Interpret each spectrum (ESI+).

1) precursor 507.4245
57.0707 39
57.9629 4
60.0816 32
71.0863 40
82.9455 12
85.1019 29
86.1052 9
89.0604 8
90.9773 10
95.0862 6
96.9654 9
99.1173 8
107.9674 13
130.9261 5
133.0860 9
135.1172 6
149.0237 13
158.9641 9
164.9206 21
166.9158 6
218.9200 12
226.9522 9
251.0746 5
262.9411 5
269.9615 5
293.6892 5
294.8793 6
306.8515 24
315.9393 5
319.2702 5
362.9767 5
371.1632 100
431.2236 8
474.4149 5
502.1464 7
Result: Composition C31H56NO4+; not identified further. The selected precursor is its M+1 isotope peak. tR 460 s. Collision energy 27.5.

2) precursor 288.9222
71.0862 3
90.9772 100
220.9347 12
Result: Likely inorganic or metal-containing ion. (p = 0.80). tR 460 s. Collision energy 27.5.

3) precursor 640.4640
57.0707 9 C4H9+
69.0706 10 C5H9+
81.0705 6 C6H9+
83.0862 18 C6H11+
85.1017 4
87.0446 4 C4H7O2+
89.0603 61 C4H9O2+
93.0704 8 C7H9+
95.0860 14 C7H11+
96.9645 10
97.1018 6 C7H13+
105.0703 3
107.0706 5 C4H11O3+
107.0859 22 C8H11+
109.1014 8 C8H13+
121.1015 23
123.1171 5
133.0861 66 C6H13O3+
135.1170 100
137.1326 4
149.1172 12
149.1327 14
151.0968 5 C6H15O4+
153.1275 4 C10H17O+
177.1123 17 C8H17O4+
191.1796 25 C14H23+
195.1226 8 C8H19O5+
209.1903 3
232.9080 4
239.1490 12 C10H23O6+
283.1747 9
300.8959 5
327.2016 5 C14H31O8+
339.2898 5 C21H39O3+
341.3047 5
605.5502 6
Result: Best ion formula, uncertain: C32H66NO11+. This spectrum alone may not be enough to confirm it. (p = 0.79). tR 462 s. Collision energy 27.5.

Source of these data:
Organism: Homo sapiens
Mass spectrometer: Thermo Q Exactive Orbitrap
Preparation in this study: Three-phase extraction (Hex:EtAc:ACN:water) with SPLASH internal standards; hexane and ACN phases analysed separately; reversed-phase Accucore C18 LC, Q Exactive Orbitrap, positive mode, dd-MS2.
Clinical group: healthy
Material: adipose tissue
Extract: hexane phase (neutral lipids)
Sample: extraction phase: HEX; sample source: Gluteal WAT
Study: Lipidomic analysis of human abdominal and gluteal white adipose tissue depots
